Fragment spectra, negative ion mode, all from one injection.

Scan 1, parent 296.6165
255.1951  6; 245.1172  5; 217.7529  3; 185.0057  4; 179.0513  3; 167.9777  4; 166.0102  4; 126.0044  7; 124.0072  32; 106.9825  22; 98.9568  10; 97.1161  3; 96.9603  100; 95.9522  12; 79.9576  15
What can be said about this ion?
Likely multiply charged ion. Another ion of the same compound would help confirm this. Estimated probability 0.90. Eluted at 10.7 min. CE 15.

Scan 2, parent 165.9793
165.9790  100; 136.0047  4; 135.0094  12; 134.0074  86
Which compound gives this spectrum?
[M-H]- of C7H5NS2, probably 2-Mercaptobenzothiazole, Sc1nc2ccccc2s1. Estimated probability 0.86. Eluted at 10.7 min. CE 15.
Ranked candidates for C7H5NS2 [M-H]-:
  2-Mercaptobenzothiazole, Sc1nc2ccccc2s1 (0.86)
  1,2-benzodithiol-3-imine, N=c1ssc2ccccc12 (0.06)
  something else (0.08)
Peaks:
  m/z 134.0074 C7H4NS- (loss of S)
  m/z 165.9790 precursor

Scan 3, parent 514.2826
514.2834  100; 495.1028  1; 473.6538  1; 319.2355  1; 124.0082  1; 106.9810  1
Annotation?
Likely formula C26H45NO7S ([M-H]-, ion C26H44NO7S-). Estimated probability 0.76. Eluted at 10.7 min. CE 15.
Ranked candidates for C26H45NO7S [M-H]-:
  CC(CCC(=O)NCCS(=O)(=O)O)C1CCC2C3(O)CCC4CC(O)CCC4(C)C3CC(O)C12C (0.30)
  taurohyocholic acid, CC(CCC(=O)NCCS(=O)(=O)O)C1CCC2C3C(O)C(O)C4CC(O)CCC4(C)C3CCC12C (0.06)
  CC1CC(O)C(O)C2CC(O)C3C(CCC4(C)C(C(C)CCC(=O)NCCS(=O)(=O)O)CCC34)C12 (0.03)
  something else (0.61)
Peaks:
  m/z 106.9810 C2H3O3S-
  m/z 124.0082 C2H6NO3S-
  m/z 514.2834 precursor

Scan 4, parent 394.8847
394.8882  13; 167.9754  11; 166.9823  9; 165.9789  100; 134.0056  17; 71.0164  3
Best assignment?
Likely inorganic or metal-containing ion. Estimated probability 0.80. Eluted at 10.7 min. CE 15.

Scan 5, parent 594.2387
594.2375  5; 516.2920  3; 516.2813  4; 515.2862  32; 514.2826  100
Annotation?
Best ion formula, uncertain: C26H44NO10S2-. Class: Steroids and steroid derivatives. Estimated probability 0.66. Eluted at 10.7 min. CE 15.
Ranked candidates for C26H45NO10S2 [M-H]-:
  3-Sulfocholyltaurine, CC(CCC(=O)NCCS(=O)(=O)O)C1CCC2C3C(O)CC4CC(OS(=O)(=O)O)CCC4(C)C3CC(O)C12C (0.09)
  CC(CCC(=O)NCCS(=O)(=O)O)C1CCC2C3C(OS(=O)(=O)O)C(O)C4CC(O)CCC4(C)C3CCC12C (0.05)
  CC(CCC(=O)NCCS(=O)(=O)O)C1CCC2C3C(OS(=O)(=O)O)CC4CC(O)CCC4(C)C3CC(O)C12C (0.03)
  something else (0.83)
Peaks:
  m/z 514.2826 C26H44NO7S- (loss of SO3)
  m/z 516.2813 C25H42NO10- (loss of CH2S2)
  m/z 594.2375 precursor

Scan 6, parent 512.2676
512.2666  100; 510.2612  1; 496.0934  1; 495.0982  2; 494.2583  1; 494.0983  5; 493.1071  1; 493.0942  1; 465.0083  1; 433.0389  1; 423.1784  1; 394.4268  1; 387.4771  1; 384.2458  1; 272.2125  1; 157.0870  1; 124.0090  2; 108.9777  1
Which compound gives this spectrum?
Neutral losses: H2O to 494.2583. Eluted at 10.7 min. CE 15.

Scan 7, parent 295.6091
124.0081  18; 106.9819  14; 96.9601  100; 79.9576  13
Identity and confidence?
Likely multiply charged ion. Another ion of the same compound would help confirm this. Estimated probability 0.90. The spectrum may be mixed. Eluted at 10.7 min. CE 15.

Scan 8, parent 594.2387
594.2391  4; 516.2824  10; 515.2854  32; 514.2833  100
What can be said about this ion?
Best ion formula, uncertain: C26H44NO10S2-. Estimated probability 0.66. Eluted at 10.7 min. CE 15.
Ranked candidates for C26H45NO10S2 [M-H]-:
  3-Sulfocholyltaurine, CC(CCC(=O)NCCS(=O)(=O)O)C1CCC2C3C(O)CC4CC(OS(=O)(=O)O)CCC4(C)C3CC(O)C12C (0.09)
  CC(CCC(=O)NCCS(=O)(=O)O)C1CCC2C3C(OS(=O)(=O)O)C(O)C4CC(O)CCC4(C)C3CCC12C (0.05)
  CC(CCC(=O)NCCS(=O)(=O)O)C1CCC2C3C(OS(=O)(=O)O)CC4CC(O)CCC4(C)C3CC(O)C12C (0.03)
  something else (0.83)
Peaks:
  m/z 514.2833 C26H44NO7S- (loss of SO3)
  m/z 516.2824 C25H42NO10- (loss of CH2S2)
  m/z 594.2391 precursor

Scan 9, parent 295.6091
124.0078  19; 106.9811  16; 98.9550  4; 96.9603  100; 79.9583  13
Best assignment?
Likely multiply charged ion. Another ion of the same compound would help confirm this. Estimated probability 0.90. The spectrum may be mixed. Eluted at 10.7 min. CE 15.

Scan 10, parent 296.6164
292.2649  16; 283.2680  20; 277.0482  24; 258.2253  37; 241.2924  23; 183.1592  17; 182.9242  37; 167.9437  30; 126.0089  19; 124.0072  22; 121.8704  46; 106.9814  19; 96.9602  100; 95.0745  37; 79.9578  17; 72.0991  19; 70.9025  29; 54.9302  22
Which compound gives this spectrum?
Likely multiply charged ion. Another ion of the same compound would help confirm this. Estimated probability 0.90. Eluted at 10.7 min. CE 15.

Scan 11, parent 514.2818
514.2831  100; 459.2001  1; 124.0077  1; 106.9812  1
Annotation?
Likely formula C26H45NO7S ([M-H]-, ion C26H44NO7S-). Class: Steroids and steroid derivatives. Estimated probability 0.91. Eluted at 10.7 min. CE 15.
Ranked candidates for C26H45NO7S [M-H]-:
  CC(CCC(=O)NCCS(=O)(=O)O)C1CCC2C3(O)CCC4CC(O)CCC4(C)C3CC(O)C12C (0.30)
  taurohyocholic acid, CC(CCC(=O)NCCS(=O)(=O)O)C1CCC2C3C(O)C(O)C4CC(O)CCC4(C)C3CCC12C (0.10)
  CC(CCC(=O)NCCS(=O)(=O)O)C1CCC2(O)C3C(O)CC4CC(O)CCC4(C)C3CCC12C (0.03)
  something else (0.57)
Peaks:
  m/z 106.9812 C2H3O3S-
  m/z 124.0077 C2H6NO3S-
  m/z 514.2831 precursor

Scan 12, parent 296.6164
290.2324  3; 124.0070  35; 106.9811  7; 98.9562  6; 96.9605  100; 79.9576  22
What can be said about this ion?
Likely multiply charged ion. Another ion of the same compound would help confirm this. Estimated probability 0.90. Eluted at 10.7 min. CE 15.

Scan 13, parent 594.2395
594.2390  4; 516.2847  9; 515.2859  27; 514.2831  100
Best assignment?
Best ion formula, uncertain: C26H44NO10S2-. Class: Steroids and steroid derivatives. Estimated probability 0.66. Eluted at 10.8 min. CE 15.
Ranked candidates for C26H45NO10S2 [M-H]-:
  3-Sulfocholyltaurine, CC(CCC(=O)NCCS(=O)(=O)O)C1CCC2C3C(O)CC4CC(OS(=O)(=O)O)CCC4(C)C3CC(O)C12C (0.09)
  CC(CCC(=O)NCCS(=O)(=O)O)C1CCC2C3C(OS(=O)(=O)O)C(O)C4CC(O)CCC4(C)C3CCC12C (0.05)
  CC(CCC(=O)NCCS(=O)(=O)O)C1CCC2C3C(OS(=O)(=O)O)CC4CC(O)CCC4(C)C3CC(O)C12C (0.03)
  something else (0.83)
Peaks:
  m/z 514.2831 C26H44NO7S- (loss of SO3)
  m/z 594.2390 precursor

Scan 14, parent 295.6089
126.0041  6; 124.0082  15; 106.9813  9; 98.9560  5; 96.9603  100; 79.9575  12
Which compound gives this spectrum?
Likely multiply charged ion. Another ion of the same compound would help confirm this. Estimated probability 0.90. Eluted at 10.8 min. CE 15.

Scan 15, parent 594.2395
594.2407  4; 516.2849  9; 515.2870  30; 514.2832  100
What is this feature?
Best ion formula, uncertain: C26H44NO10S2-. Estimated probability 0.66. Eluted at 10.8 min. CE 15.
Ranked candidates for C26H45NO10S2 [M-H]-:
  3-Sulfocholyltaurine, CC(CCC(=O)NCCS(=O)(=O)O)C1CCC2C3C(O)CC4CC(OS(=O)(=O)O)CCC4(C)C3CC(O)C12C (0.09)
  CC(CCC(=O)NCCS(=O)(=O)O)C1CCC2C3C(OS(=O)(=O)O)C(O)C4CC(O)CCC4(C)C3CCC12C (0.05)
  CC(CCC(=O)NCCS(=O)(=O)O)C1CCC2C3C(OS(=O)(=O)O)CC4CC(O)CCC4(C)C3CC(O)C12C (0.03)
  something else (0.83)
Peaks:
  m/z 514.2832 C26H44NO7S- (loss of SO3)
  m/z 594.2407 precursor

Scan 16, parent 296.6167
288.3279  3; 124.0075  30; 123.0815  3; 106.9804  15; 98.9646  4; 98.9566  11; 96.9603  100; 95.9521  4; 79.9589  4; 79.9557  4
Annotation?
Likely multiply charged ion. Another ion of the same compound would help confirm this. Estimated probability 0.90. Eluted at 10.8 min. CE 15.

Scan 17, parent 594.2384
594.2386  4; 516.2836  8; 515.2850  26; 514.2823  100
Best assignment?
Best ion formula, uncertain: C26H44NO10S2-. Estimated probability 0.66. Eluted at 10.9 min. CE 15.
Ranked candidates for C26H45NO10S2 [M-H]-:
  3-Sulfocholyltaurine, CC(CCC(=O)NCCS(=O)(=O)O)C1CCC2C3C(O)CC4CC(OS(=O)(=O)O)CCC4(C)C3CC(O)C12C (0.09)
  CC(CCC(=O)NCCS(=O)(=O)O)C1CCC2C3C(OS(=O)(=O)O)C(O)C4CC(O)CCC4(C)C3CCC12C (0.05)
  CC(CCC(=O)NCCS(=O)(=O)O)C1CCC2C3C(OS(=O)(=O)O)CC4CC(O)CCC4(C)C3CC(O)C12C (0.03)
  something else (0.83)
Peaks:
  m/z 514.2823 C26H44NO7S- (loss of SO3)
  m/z 594.2386 precursor

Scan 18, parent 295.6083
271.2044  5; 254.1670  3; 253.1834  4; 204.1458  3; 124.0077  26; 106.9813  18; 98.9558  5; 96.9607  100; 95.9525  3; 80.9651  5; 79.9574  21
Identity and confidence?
Likely multiply charged ion. Another ion of the same compound would help confirm this. Estimated probability 0.90. Eluted at 10.9 min. CE 15.

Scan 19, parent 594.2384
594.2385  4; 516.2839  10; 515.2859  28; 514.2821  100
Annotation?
Best ion formula, uncertain: C26H44NO10S2-. Estimated probability 0.66. Eluted at 10.9 min. CE 15.
Ranked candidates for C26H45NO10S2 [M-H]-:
  3-Sulfocholyltaurine, CC(CCC(=O)NCCS(=O)(=O)O)C1CCC2C3C(O)CC4CC(OS(=O)(=O)O)CCC4(C)C3CC(O)C12C (0.09)
  CC(CCC(=O)NCCS(=O)(=O)O)C1CCC2C3C(OS(=O)(=O)O)C(O)C4CC(O)CCC4(C)C3CCC12C (0.05)
  CC(CCC(=O)NCCS(=O)(=O)O)C1CCC2C3C(OS(=O)(=O)O)CC4CC(O)CCC4(C)C3CC(O)C12C (0.03)
  something else (0.83)
Peaks:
  m/z 514.2821 C26H44NO7S- (loss of SO3)
  m/z 594.2385 precursor

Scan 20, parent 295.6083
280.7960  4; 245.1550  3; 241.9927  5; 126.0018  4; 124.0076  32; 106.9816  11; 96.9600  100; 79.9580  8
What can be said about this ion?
Likely multiply charged ion. Another ion of the same compound would help confirm this. Estimated probability 0.90. Eluted at 10.9 min. CE 15.

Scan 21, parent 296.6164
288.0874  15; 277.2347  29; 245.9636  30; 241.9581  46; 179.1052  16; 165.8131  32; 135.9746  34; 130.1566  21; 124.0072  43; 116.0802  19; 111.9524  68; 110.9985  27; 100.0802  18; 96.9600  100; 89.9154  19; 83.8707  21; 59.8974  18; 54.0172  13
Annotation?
Likely multiply charged ion. Another ion of the same compound would help confirm this. Estimated probability 0.90. Eluted at 10.9 min. CE 15.

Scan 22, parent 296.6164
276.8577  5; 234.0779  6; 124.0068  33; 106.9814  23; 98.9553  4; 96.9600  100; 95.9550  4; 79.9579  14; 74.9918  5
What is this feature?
Likely multiply charged ion. Another ion of the same compound would help confirm this. Estimated probability 0.90. Eluted at 10.9 min. CE 15.

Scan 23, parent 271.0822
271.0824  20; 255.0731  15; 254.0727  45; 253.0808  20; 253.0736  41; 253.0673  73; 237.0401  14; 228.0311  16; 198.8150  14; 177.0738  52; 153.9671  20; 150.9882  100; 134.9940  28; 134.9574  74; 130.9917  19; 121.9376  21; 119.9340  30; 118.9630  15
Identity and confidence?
Neutral losses: H2O to 253.0736. Eluted at 10.9 min. CE 15.

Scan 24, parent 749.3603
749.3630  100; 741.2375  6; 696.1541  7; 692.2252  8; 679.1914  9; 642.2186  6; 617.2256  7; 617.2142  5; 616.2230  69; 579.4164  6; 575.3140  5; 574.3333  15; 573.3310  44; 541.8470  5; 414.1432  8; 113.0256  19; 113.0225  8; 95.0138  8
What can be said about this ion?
Neutral losses: C6H8O6 to 573.3310. Eluted at 11.0 min. CE 15.

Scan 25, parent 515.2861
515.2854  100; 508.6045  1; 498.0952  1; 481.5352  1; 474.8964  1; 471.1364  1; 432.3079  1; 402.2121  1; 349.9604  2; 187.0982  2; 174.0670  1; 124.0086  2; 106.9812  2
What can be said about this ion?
Ion formula C26H44NO7S-; adduct and structure open. The selected precursor is its M+1 isotope peak. Eluted at 11.0 min. CE 15.

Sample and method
Mass spectrometer: Waters SYNAPT G2-S
